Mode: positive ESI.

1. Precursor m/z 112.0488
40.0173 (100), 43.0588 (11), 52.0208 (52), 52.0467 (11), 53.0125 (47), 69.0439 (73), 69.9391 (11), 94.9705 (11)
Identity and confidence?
Ion C4H6N3O+, likely [M+H]+ of C4H5N3O; structure open. A better scan would help confirm this. Observed at 210 s. CE 20.
Candidates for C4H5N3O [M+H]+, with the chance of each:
- Cytosine, N=c1ccnc(O)[nH]1 (13%)
- 1,3-dihydro-1,3,5-triazepin-2-one, O=C1NC=CN=CN1 (5%)
- imidazole-1-carboxamide, NC(=O)n1ccnc1 (3%)
- not listed (79%)

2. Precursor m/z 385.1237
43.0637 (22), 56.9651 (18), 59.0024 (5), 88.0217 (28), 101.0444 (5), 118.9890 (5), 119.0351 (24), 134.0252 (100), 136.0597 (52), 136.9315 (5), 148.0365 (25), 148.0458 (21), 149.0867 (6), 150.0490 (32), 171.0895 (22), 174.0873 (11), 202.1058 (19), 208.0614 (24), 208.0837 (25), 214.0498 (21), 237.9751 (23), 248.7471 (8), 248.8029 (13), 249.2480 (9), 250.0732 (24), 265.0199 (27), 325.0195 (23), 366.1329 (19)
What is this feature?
Main product ions: 171.0895 C11H11N2+, 134.0252 C4H8NO2S+, 88.0217 C3H6NS+. Tentatively S-adenosylhomocysteine, Nc1ncnc2c1ncn2C1OC(CSCCC(N)C(=O)O)C(O)C1O (C14H20N6O5S, [M+H]+). Likely class: 5'-deoxyribonucleosides. Observed at 210 s. CE 20.
Candidates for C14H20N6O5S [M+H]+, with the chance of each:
- S-adenosylhomocysteine, Nc1ncnc2c1ncn2C1OC(CSCCC(N)C(=O)O)C(O)C1O (61%)
- Nc1ncnc2c1ncn2C1OC(C(S)CCC(N)C(=O)O)C(O)C1O (5%)
- not listed (34%)

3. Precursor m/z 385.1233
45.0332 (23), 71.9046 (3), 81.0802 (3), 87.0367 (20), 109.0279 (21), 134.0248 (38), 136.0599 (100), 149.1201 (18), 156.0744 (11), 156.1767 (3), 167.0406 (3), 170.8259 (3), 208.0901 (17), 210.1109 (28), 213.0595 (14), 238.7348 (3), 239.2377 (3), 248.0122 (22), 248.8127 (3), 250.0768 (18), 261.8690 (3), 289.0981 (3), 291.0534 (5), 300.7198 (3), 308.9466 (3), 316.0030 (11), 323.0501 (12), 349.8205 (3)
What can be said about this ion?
Tentatively S-adenosylhomocysteine, Nc1ncnc2c1ncn2C1OC(CSCCC(N)C(=O)O)C(O)C1O (C14H20N6O5S, [M+H]+). Likely class: 5'-deoxyribonucleosides. Observed at 211 s. CE 20.
Candidates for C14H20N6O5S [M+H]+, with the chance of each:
- S-adenosylhomocysteine, Nc1ncnc2c1ncn2C1OC(CSCCC(N)C(=O)O)C(O)C1O (61%)
- Nc1ncnc2c1ncn2C1OC(C(S)CCC(N)C(=O)O)C(O)C1O (4%)
- not listed (35%)

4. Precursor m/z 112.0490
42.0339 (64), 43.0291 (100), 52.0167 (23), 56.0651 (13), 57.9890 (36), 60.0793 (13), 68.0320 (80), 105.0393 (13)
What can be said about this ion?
Tentative composition C4H6N3O+. A better scan would help confirm this. Observed at 211 s. CE 20.
Candidates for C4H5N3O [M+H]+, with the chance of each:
- Cytosine, N=c1ccnc(O)[nH]1 (10%)
- not listed (90%)

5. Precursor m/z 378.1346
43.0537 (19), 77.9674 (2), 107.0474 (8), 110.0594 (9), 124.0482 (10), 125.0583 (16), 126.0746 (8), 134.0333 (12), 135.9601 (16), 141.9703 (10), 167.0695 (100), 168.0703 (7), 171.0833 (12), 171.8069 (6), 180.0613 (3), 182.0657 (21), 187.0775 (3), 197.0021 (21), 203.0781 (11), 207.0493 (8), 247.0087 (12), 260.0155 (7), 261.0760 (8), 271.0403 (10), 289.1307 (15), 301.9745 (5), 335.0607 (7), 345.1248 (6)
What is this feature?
Tentative composition C15H24NO10+. A better scan would help confirm this. Observed at 211 s. CE 20.

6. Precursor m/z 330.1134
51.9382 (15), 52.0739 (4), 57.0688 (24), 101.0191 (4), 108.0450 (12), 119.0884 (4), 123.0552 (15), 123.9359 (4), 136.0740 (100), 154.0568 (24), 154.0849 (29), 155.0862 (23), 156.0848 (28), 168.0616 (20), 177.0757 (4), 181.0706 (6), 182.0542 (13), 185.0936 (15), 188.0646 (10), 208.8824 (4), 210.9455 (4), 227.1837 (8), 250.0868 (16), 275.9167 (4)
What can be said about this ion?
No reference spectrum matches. No formula scored well. Mass differences fit C6H10O5 to 168.0616, C6H8O6 to 154.0849. By mass alone: 57.0688 C4H9+. Observed at 211 s. CE 20.

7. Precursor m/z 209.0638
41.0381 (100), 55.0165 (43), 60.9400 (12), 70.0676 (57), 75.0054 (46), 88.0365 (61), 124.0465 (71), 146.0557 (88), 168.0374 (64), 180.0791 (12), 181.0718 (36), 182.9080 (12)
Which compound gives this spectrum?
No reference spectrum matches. No formula scored well. By mass alone: 75.0054 C2H3O3+, 55.0165 C3H3O+, 41.0381 C3H5+. Observed at 211 s. CE 20.

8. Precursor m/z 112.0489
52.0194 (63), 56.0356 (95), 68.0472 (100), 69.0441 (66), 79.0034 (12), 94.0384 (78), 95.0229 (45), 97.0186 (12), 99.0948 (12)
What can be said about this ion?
Main product ions: 94.0384 C4H4N3+, 69.0441 C3H5N2+, 52.0194 C3H2N+. Ion formula C4H6N3O+; adduct and structure open. Observed at 211 s. CE 20.

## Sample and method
Source: Homo sapiens
Instrument: Bruker TIMS tof MS
Study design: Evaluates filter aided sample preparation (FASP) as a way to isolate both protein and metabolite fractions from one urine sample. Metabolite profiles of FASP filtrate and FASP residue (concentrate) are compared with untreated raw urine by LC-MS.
Material: urine
Extract: FASP filtrate
Run details: factor: Metabolite peak Area; sample source: Urine
Project: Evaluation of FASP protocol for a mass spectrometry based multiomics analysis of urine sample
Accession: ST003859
